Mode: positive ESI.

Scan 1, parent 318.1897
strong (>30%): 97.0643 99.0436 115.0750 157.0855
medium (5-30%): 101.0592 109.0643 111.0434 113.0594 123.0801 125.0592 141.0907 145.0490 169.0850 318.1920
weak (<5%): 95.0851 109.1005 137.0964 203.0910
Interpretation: C15H28NO6+; most likely C15H24O6 as [M+NH4]+. No structure assigned. Estimated probability 0.87. RT 475 s.
Ranked candidates for C15H24O6 [M+NH4]+: 11% CC=COC1C(C2COC(C)(C)O2)OC2OC(C)(C)OC21; 89% something else
Fragment ions: 318.1920 C15H28NO6+ precursor; 169.0850 C9H13O3+; 157.0855 C8H13O3+; 145.0490 C6H9O4+; 141.0907 C8H13O2+; 125.0592 C7H9O2+; 123.0801 C8H11O+; 115.0750 C6H11O2+; 113.0594 C6H9O2+; 111.0434 C6H7O2+; 109.1005 C8H13+; 109.0643 C7H9O+; 101.0592 C5H9O2+; 99.0436 C5H7O2+; 97.0643 C6H9O+; 95.0851 C7H11+

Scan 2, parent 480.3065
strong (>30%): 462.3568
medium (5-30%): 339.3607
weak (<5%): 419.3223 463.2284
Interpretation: The ion is C23H47NO7P+. This scan alone may not settle the call. Some main peaks are unassigned, so the spectrum may be mixed. RT 482 s.

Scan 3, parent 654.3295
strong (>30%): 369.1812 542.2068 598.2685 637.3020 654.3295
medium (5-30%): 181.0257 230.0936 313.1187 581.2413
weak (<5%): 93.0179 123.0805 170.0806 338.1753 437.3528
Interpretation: Tentative composition C33H54NO8P2+. This scan alone may not settle the call. Estimated probability 0.79. RT 487 s.
Fragment ions: 654.3295 C33H54NO8P2+ precursor; 637.3020 C33H51O8P2+ (NH3 lost); 598.2685 C29H46NO8P2+ (C4H8 lost); 581.2413 C29H43O8P2+ (C4H11N lost); 542.2068 C25H38NO8P2+; 369.1812 C19H30O5P+; 338.1753 C21H24NO3+; 313.1187 C15H22O5P+; 230.0936 C10H17NO3P+; 181.0257 C5H10O5P+; 170.0806 C8H12NO3+; 123.0805 C8H11O+

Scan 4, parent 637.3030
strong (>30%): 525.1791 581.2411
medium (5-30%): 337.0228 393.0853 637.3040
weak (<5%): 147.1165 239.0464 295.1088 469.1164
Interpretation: Tentative composition C33H51O8P2+. Another ion of the same compound would help confirm this. Estimated probability 0.72. RT 486 s.
Fragment ions: 637.3040 C33H51O8P2+ precursor; 581.2411 C29H43O8P2+ (C4H8 lost); 525.1791 C25H35O8P2+; 469.1164 C21H27O8P2+; 393.0853 C15H23O8P2+; 337.0228 C11H15O8P2+

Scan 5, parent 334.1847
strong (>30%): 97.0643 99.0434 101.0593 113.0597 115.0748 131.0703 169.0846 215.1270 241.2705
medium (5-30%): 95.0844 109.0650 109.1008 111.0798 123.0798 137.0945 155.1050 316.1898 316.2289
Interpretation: C15H28NO7+; most likely C15H24O7 as [M+NH4]+. No structure assigned. This scan alone may not settle the call. Estimated probability 0.75. RT 474 s.
Fragment ions: 215.1270 C11H19O4+; 169.0846 C9H13O3+; 131.0703 C6H11O3+; 123.0798 C8H11O+; 115.0748 C6H11O2+; 113.0597 C6H9O2+; 111.0798 C7H11O+; 109.1008 C8H13+; 109.0650 C7H9O+; 101.0593 C5H9O2+; 99.0434 C5H7O2+; 97.0643 C6H9O+; 95.0844 C7H11+

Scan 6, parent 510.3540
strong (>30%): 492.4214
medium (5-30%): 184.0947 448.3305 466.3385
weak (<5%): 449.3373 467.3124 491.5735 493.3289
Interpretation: Tentative composition C25H53NO7P+. This scan alone may not settle the call. Some main peaks are unassigned, so the spectrum may be mixed. RT 484 s.

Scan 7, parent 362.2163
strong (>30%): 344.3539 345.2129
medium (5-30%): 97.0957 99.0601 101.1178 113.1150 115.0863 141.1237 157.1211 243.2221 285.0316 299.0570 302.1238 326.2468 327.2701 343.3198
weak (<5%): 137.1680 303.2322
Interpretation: The ion is C17H32NO7+. This scan alone may not settle the call. RT 486 s.

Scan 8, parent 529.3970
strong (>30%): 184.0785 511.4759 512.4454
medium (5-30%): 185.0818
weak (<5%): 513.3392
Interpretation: Tentative composition C32H53N2O4+. This scan alone may not settle the call. Some main peaks are unassigned, so the spectrum may be mixed. RT 470 s.

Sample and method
Species: Homo sapiens
Mass spectrometer: LTQ Velos ETD
This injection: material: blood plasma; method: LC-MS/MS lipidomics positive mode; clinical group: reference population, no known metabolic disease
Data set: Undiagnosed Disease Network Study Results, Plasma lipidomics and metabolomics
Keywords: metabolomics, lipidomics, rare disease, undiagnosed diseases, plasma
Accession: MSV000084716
